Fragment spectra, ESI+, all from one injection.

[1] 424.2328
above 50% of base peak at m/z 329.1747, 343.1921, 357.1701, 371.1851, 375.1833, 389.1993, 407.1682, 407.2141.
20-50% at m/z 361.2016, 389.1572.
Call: Likely formula C22H30O7 ([M+NH4]+, ion C22H34NO7+). It comes off at 8.1 min.
Peaks:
  371.1851 = C22H27O5+ (2 H2O + NH3 lost)
  361.2016 = C21H29O5+ (CH5NO2 lost)
  357.1701 = C21H25O5+ (CH9NO2 lost)
  329.1747 = C20H25O4+ (C2H9NO3 lost)

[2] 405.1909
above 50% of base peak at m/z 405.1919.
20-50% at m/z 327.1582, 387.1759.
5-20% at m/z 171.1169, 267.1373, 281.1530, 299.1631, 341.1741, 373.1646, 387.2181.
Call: Likely formula C22H28O7 ([M+H]+, ion C22H29O7+). It comes off at 8.1 min.
Peaks:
  405.1919 = precursor
  373.1646 = C21H25O6+ (CH4O lost)
  341.1741 = C21H25O4+ (CH2O2 + H2O lost)
  327.1582 = C20H23O4+ (C2H6O3 lost)
  281.1530 = C19H21O2+
  267.1373 = C18H19O2+
  171.1169 = C13H15+

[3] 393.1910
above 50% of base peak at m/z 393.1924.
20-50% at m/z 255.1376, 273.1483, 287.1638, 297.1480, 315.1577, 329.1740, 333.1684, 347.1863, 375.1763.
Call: Likely formula C21H28O7 ([M+H]+, ion C21H29O7+). It comes off at 8.1 min.
Peaks:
  393.1924 = precursor
  347.1863 = C20H27O5+ (CH2O2 lost)
  329.1740 = C20H25O4+ (CH2O2 + H2O lost)
  297.1480 = C19H21O3+ (C2H8O4 lost)
  287.1638 = C18H23O3+
  273.1483 = C17H21O3+
  255.1376 = C17H19O2+

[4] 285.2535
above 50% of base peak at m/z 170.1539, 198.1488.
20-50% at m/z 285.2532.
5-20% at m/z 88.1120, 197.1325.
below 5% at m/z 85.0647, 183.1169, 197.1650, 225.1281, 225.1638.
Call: [M+H]+ of C16H32N2O2; best candidate, uncertain: N,N'-dipentylhexanediamide, CCCCCNC(=O)CCCCC(=O)NCCCCC. It comes off at 8.1 min.
Peaks:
  285.2532 = precursor
  198.1488 = C11H20NO2+ (C5H13N lost)
  170.1539 = C10H20NO+
  88.1120 = C5H14N+
  85.0647 = C5H9O+
Possible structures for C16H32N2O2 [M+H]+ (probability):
  N,N'-dipentylhexanediamide, CCCCCNC(=O)CCCCC(=O)NCCCCC: 56%
  N,N'-bis(3-methylbutyl)hexanediamide, CC(C)CCNC(=O)CCCCC(=O)NCCC(C)C: 6%
  something else: 38%

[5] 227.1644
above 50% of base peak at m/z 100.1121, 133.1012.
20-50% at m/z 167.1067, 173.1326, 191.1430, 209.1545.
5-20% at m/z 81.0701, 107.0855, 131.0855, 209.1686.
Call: Likely formula C13H22O3 ([M+H]+, ion C13H23O3+). It comes off at 8.2 min.
Peaks:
  209.1545 = C13H21O2+ (H2O lost)
  191.1430 = C13H19O+ (2 H2O lost)
  173.1326 = C13H17+ (3 H2O lost)
  167.1067 = C10H15O2+ (C3H8O lost)
  133.1012 = C10H13+ (C3H10O3 lost)
  131.0855 = C10H11+ (C3H12O3 lost)
  107.0855 = C8H11+
  81.0701 = C6H9+

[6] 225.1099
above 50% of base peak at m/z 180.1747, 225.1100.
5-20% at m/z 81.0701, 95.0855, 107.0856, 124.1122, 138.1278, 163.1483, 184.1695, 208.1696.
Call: Likely formula C10H18O4 ([M+Na]+, ion C10H18NaO4+). Some main peaks are unassigned, so the spectrum may be mixed. It comes off at 8.2 min.

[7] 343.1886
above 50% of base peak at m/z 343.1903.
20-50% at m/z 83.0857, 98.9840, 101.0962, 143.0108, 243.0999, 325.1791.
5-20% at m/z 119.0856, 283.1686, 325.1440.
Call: Neutral losses: H2O to 325.1791, C2H4O2 to 283.1686. Fragments with one fitting formula: 119.0856 C9H11+, 101.0962 C6H13O+, 83.0857 C6H11+. Tentative formulas, best first: C19H28NaO4+ 0.09. It comes off at 8.2 min.

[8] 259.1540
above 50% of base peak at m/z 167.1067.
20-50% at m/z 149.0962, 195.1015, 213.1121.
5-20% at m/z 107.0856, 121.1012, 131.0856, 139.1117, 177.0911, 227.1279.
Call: Tentatively dimethyl 4-oxoundecanedioate, COC(=O)CCCCCCC(=O)CCC(=O)OC or a related isomer (C13H22O5, [M+H]+). It comes off at 8.2 min.
Peaks:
  227.1279 = C12H19O4+ (CH4O lost)
  213.1121 = C11H17O4+ (C2H6O lost)
  195.1015 = C11H15O3+ (C2H8O2 lost)
  177.0911 = C11H13O2+ (C2H10O3 lost)
  167.1067 = C10H15O2+ (C3H8O3 lost)
  149.0962 = C10H13O+
  139.1117 = C9H15O+
  131.0856 = C10H11+
  121.1012 = C9H13+
  107.0856 = C8H11+
Possible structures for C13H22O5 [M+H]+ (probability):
  dimethyl 4-oxoundecanedioate, COC(=O)CCCCCCC(=O)CCC(=O)OC: 14%
  something else: 86%

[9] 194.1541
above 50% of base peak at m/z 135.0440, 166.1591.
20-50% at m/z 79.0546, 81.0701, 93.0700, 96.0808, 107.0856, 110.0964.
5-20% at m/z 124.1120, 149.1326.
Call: Ion formula C12H20NO+; adduct and structure open. It comes off at 8.3 min.
Peaks:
  166.1591 = C11H20N+ (CO lost)
  149.1326 = C11H17+ (CH3NO lost)
  124.1120 = C8H14N+ (C4H6O lost)
  110.0964 = C7H12N+ (C5H8O lost)
  107.0856 = C8H11+ (C4H9NO lost)
  96.0808 = C6H10N+ (C6H10O lost)
  93.0700 = C7H9+
  81.0701 = C6H9+
  79.0546 = C6H7+

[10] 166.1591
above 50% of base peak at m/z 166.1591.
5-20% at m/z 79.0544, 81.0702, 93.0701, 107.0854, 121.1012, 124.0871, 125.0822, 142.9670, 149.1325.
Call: Ion formula C11H20N+; adduct and structure open. It comes off at 8.3 min.
Peaks:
  166.1591 = precursor
  149.1325 = C11H17+ (NH3 lost)
  121.1012 = C9H13+ (C2H7N lost)
  107.0854 = C8H11+ (C3H9N lost)
  93.0701 = C7H9+ (C4H11N lost)
  81.0702 = C6H9+ (C5H11N lost)
  79.0544 = C6H7+ (C5H13N lost)

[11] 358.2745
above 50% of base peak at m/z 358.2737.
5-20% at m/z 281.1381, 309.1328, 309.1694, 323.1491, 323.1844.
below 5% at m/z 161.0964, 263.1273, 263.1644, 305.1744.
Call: Tentative composition C23H36NO2+. A better scan would help confirm this. It comes off at 8.3 min.

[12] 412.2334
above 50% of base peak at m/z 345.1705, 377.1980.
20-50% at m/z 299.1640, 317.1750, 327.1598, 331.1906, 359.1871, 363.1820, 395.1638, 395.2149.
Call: Likely formula C21H30O7 ([M+NH4]+, ion C21H34NO7+). It comes off at 8.4 min.
Peaks:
  345.1705 = C20H25O5+ (CH9NO2 lost)
  331.1906 = C20H27O4+ (CH7NO3 lost)
  327.1598 = C20H23O4+ (CH11NO3 lost)
  317.1750 = C19H25O4+ (C2H9NO3 lost)
  299.1640 = C19H23O3+

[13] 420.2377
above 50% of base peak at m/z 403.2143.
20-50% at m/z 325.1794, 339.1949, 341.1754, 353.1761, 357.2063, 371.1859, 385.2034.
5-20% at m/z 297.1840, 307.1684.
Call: Likely formula C23H30O6 ([M+NH4]+, ion C23H34NO6+). It comes off at 8.4 min.
Peaks:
  371.1859 = C22H27O5+ (CH7NO lost)
  357.2063 = C22H29O4+ (CH5NO2 lost)
  341.1754 = C21H25O4+ (C2H9NO2 lost)
  339.1949 = C22H27O3+ (CH7NO3 lost)
  325.1794 = C21H25O3+ (C2H9NO3 lost)
  307.1684 = C21H23O2+

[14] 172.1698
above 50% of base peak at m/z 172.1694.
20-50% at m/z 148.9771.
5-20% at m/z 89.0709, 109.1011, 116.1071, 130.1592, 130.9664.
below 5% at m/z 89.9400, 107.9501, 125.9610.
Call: Likely formula C10H21NO ([M+H]+, ion C10H22NO+). It comes off at 8.4 min.

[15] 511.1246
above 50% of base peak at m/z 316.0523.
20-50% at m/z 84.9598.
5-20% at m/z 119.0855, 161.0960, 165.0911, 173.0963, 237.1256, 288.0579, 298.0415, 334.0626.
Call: Fragments with one fitting formula: 165.0911 C10H13O2+, 119.0855 C9H11+. It comes off at 8.5 min.

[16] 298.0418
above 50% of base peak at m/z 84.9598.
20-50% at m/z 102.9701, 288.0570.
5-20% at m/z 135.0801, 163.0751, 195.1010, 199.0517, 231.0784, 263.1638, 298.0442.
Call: Likely inorganic or metal-containing ion. It comes off at 8.5 min.

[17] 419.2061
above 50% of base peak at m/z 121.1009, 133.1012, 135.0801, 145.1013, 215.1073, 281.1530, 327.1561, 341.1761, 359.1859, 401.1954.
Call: Neutral losses: H2O to 401.1954, C2H4O2 to 359.1859. Fragments with one fitting formula: 145.1013 C11H13+, 135.0801 C9H11O+, 133.1012 C10H13+, 121.1009 C9H13+. It comes off at 8.5 min.

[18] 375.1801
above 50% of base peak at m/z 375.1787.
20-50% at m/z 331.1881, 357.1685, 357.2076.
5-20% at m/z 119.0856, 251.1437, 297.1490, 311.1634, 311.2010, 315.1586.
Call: Tentative composition C21H27O6+. It comes off at 8.5 min.
Peaks:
  375.1787 = precursor
  315.1586 = C19H23O4+ (C2H4O2 lost)
  311.1634 = C20H23O3+ (CH2O2 + H2O lost)
  297.1490 = C19H21O3+ (C2H6O3 lost)
  251.1437 = C18H19O+
  119.0856 = C9H11+

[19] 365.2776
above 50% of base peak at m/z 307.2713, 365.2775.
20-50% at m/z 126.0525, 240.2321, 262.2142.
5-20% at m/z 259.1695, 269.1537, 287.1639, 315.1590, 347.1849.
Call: Tentatively Lauramidopropyl betaine, CCCCCCCCCCCC(=O)NCCC[N+](C)(C)CC(=O)[O-] or a related isomer (C19H38N2O3, [M+Na]+). A better scan would help confirm this. It comes off at 8.6 min.
Peaks:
  365.2775 = precursor
  307.2713 = C17H36N2NaO+ (C2H2O2 lost)
  262.2142 = C15H29NNaO+
  240.2321 = C15H30NO+
  126.0525 = C4H9NNaO2+
Possible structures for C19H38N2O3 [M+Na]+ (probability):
  Lauramidopropyl betaine, CCCCCCCCCCCC(=O)NCCC[N+](C)(C)CC(=O)[O-]: 37%
  something else: 63%

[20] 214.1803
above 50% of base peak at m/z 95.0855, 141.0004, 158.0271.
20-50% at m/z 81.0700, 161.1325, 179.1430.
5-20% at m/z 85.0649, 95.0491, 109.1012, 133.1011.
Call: Ion formula C12H24NO2+; adduct and structure open. It comes off at 8.6 min.
Peaks:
  179.1430 = C12H19O+ (H2O + NH3 lost)
  161.1325 = C12H17+ (2 H2O + NH3 lost)
  133.1011 = C10H13+ (C2H11NO2 lost)
  109.1012 = C8H13+
  95.0855 = C7H11+
  95.0491 = C6H7O+
  85.0649 = C5H9O+
  81.0700 = C6H9+

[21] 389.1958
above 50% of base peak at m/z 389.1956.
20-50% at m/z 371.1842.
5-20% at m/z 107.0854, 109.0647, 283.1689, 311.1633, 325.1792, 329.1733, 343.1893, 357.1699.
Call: Ion formula C22H29O6+; adduct and structure open. It comes off at 8.6 min.
Peaks:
  389.1956 = precursor
  357.1699 = C21H25O5+ (CH4O lost)
  325.1792 = C21H25O3+ (CH2O2 + H2O lost)
  283.1689 = C19H23O2+
  109.0647 = C7H9O+
  107.0854 = C8H11+

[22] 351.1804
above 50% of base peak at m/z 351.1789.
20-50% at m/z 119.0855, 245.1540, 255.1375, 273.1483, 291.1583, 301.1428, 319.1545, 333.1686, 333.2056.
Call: Likely formula C19H26O6 ([M+H]+, ion C19H27O6+). It comes off at 8.6 min.
Peaks:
  351.1789 = precursor
  319.1545 = C18H23O5+ (CH4O lost)
  301.1428 = C18H21O4+ (CH6O2 lost)
  291.1583 = C17H23O4+ (C2H4O2 lost)
  273.1483 = C17H21O3+ (C2H6O3 lost)
  255.1375 = C17H19O2+ (C2H8O4 lost)
  245.1540 = C16H21O2+
  119.0855 = C9H11+

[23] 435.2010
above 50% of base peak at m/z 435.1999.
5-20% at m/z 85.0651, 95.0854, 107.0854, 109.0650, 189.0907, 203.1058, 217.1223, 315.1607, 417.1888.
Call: Tentative composition C23H31O8+. It comes off at 8.7 min.
Peaks:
  435.1999 = precursor
  217.1223 = C14H17O2+
  203.1058 = C13H15O2+
  189.0907 = C12H13O2+
  109.0650 = C7H9O+
  107.0854 = C8H11+
  95.0854 = C7H11+
  85.0651 = C5H9O+

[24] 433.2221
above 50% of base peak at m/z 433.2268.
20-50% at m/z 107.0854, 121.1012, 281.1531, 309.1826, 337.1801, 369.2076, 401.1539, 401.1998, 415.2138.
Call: Likely formula C24H32O7 ([M+H]+, ion C24H33O7+). It comes off at 8.7 min.
Peaks:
  433.2268 = precursor
  337.1801 = C22H25O3+ (C2H8O4 lost)
  281.1531 = C19H21O2+
  121.1012 = C9H13+
  107.0854 = C8H11+

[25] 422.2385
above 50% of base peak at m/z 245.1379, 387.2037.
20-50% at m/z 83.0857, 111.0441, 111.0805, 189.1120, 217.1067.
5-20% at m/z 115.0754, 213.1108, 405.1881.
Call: Likely formula C19H32O9 ([M+NH4]+, ion C19H36NO9+). It comes off at 8.7 min.
Peaks:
  245.1379 = C12H21O5+
  217.1067 = C10H17O5+
  189.1120 = C9H17O4+
  115.0754 = C6H11O2+
  111.0805 = C7H11O+
  111.0441 = C6H7O2+
  83.0857 = C6H11+

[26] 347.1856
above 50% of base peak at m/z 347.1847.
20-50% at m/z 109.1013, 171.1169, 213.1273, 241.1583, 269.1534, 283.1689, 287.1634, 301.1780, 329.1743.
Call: Likely formula C20H26O5 ([M+H]+, ion C20H27O5+). It comes off at 8.7 min.
Peaks:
  347.1847 = precursor
  329.1743 = C20H25O4+ (H2O lost)
  287.1634 = C18H23O3+ (C2H4O2 lost)
  283.1689 = C19H23O2+ (CH2O2 + H2O lost)
  269.1534 = C18H21O2+ (C2H6O3 lost)
  241.1583 = C17H21O+
  213.1273 = C15H17O+
  171.1169 = C13H15+
  109.1013 = C8H13+
Possible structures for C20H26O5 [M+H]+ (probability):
  gibberellin A4 methyl ester, C=C1CC23CC1CCC2C12CCC(O)C(C)(C(=O)O1)C2C3C(=O)OC: 15%
  COC(=O)C1C2C3(C)CCCC2(COC3=O)C2CCC3CC12CC3=O: 5%
  gibberellin A20 methyl ester, C=C1CC23CC1(O)CCC2C12CCCC(C)(C(=O)O1)C2C3C(=O)OC: 4%
  COCC(C)C1OC(=O)C=C2C1=CC1OC(=O)C3(C)CCCC2(C)C13: 3%
  something else: 73%

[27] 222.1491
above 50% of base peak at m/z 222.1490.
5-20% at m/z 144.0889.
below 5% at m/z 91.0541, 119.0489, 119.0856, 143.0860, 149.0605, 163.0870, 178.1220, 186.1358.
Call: Ion formula C13H20NO2+; adduct and structure open. It comes off at 8.8 min.

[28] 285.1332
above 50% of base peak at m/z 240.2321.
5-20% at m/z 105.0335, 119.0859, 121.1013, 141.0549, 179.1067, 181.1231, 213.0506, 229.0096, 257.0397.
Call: Tentative composition C14H21O6+. It comes off at 8.9 min.

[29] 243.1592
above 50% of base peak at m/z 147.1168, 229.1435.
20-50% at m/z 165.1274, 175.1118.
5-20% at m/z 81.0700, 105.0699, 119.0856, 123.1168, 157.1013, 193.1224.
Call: Tentatively the lipid FA 12:2;O2 methyl ester (C13H22O4, [M+H]+). It comes off at 8.9 min.
Peaks:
  229.1435 = C12H21O4+ (CH2 lost)
  193.1224 = C12H17O2+ (CH6O2 lost)
  175.1118 = C12H15O+ (CH8O3 lost)
  165.1274 = C11H17O+ (C2H6O3 lost)
  157.1013 = C12H13+ (CH10O4 lost)
  147.1168 = C11H15+ (C2H8O4 lost)
  123.1168 = C9H15+
  119.0856 = C9H11+
  105.0699 = C8H9+
  81.0700 = C6H9+

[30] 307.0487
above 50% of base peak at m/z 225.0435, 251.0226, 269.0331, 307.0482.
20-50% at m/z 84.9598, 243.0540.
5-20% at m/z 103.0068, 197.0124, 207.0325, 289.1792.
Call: Likely metal adduct ion. It comes off at 9.0 min.

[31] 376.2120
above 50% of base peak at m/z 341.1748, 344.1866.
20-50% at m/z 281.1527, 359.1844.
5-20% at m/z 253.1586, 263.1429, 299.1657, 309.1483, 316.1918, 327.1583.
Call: Neutral losses: NH3 to 359.1844, CH4O to 344.1866, H2O + NH3 to 341.1748. It comes off at 9.1 min.

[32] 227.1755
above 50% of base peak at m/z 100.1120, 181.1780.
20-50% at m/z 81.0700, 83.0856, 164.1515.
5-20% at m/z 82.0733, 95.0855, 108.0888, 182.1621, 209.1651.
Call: Neutral losses: H2O to 209.1651. Fragments with one fitting formula: 100.1120 C6H14N+, 95.0855 C7H11+, 83.0856 C6H11+, 81.0700 C6H9+. It comes off at 9.1 min.

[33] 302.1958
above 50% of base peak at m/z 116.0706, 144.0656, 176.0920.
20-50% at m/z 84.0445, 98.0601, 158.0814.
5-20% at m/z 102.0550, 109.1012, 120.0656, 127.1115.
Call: Likely Glu-C10:0, CCCCCCCCCC(=O)NC(CCC(=O)O)C(=O)O or a close isomer (C15H27NO5, [M+H]+). Likely class: Carboxylic acids and derivatives. It comes off at 9.1 min.
Peaks:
  176.0920 = C7H14NO4+
  158.0814 = C7H12NO3+
  144.0656 = C6H10NO3+
  127.1115 = C8H15O+
  120.0656 = C4H10NO3+
  116.0706 = C5H10NO2+
  109.1012 = C8H13+
  102.0550 = C4H8NO2+
  98.0601 = C5H8NO+
  84.0445 = C4H6NO+

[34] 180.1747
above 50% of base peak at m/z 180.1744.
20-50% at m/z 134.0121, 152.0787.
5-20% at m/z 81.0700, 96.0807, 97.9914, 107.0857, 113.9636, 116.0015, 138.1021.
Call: Ion formula C12H22N+; adduct and structure open. A better scan would help confirm this. It comes off at 9.1 min.

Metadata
Source given for the study: environmental samples
MS platform: Q Exactive
Study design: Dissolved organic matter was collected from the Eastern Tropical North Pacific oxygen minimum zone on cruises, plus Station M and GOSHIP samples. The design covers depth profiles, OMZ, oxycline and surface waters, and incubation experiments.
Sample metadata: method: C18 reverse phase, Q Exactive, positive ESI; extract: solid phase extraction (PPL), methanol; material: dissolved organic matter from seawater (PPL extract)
Dataset: Lab ETNP 2017 and 2018
MassIVE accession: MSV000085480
